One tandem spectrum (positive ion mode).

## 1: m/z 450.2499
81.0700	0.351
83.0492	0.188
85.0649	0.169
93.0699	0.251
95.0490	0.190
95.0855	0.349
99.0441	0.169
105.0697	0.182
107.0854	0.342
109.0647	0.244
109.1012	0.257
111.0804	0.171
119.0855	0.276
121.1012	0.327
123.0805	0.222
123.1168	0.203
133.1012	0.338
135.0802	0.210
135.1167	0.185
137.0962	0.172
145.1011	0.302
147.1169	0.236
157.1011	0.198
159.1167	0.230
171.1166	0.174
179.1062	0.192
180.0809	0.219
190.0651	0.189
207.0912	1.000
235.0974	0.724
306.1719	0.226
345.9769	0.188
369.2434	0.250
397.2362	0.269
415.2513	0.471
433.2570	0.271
Tentatively CCCCC(=O)N(Cc1ccc(-c2ccccc2-c2nn[nH]n2)cc1)C(C(=O)OC)C(C)C (C25H31N5O3, [M+H]+). This scan alone may not settle the call. Confidence 0.52. tR 9.8 min.
Fragment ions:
  m/z 397.2362 C23H31N3O3+•
  m/z 306.1719 C18H20N5+
  m/z 235.0974 C14H11N4+
  m/z 207.0912 C14H11N2+
  m/z 190.0651 C14H8N+
  m/z 180.0809 C13H10N+
  m/z 179.1062 C11H15O2+
  m/z 171.1166 C13H15+
  m/z 159.1167 C12H15+
  m/z 157.1011 C12H13+
  m/z 147.1169 C11H15+
  m/z 145.1011 C11H13+
  m/z 137.0962 C9H13O+
  m/z 135.1167 C10H15+
  m/z 133.1012 C10H13+
  m/z 123.1168 C9H15+
  m/z 123.0805 C8H11O+
  m/z 119.0855 C9H11+
  m/z 111.0804 C7H11O+
  m/z 109.1012 C8H13+
  m/z 109.0647 C7H9O+
  m/z 107.0854 C8H11+
  m/z 105.0697 C8H9+
  m/z 99.0441 C5H7O2+
  m/z 95.0855 C7H11+
  m/z 95.0490 C6H7O+
  m/z 93.0699 C7H9+
  m/z 85.0649 C5H9O+
  m/z 83.0492 C5H7O+
  m/z 81.0700 C6H9+
Structure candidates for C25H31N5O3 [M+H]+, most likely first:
  CCCCC(=O)N(Cc1ccc(-c2ccccc2-c2nn[nH]n2)cc1)C(C(=O)OC)C(C)C: 52%
  CCCCC(=O)N(Cc1ccc(-c2ccccc2-c2nn[nH]n2)cc1)C(CCC)C(=O)OC: 4%
  not listed: 44%

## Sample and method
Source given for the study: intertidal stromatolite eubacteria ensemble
Acquired on: Q Exactive
Site: S5
Material: pool water (dissolved organic matter)
Method: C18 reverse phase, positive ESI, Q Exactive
Setting: stromatolite barrage pool
Dataset: South African (Nov 2018) stromatolites Dissolved Organic Matter analysis of Schoenmakerskop barrage pool
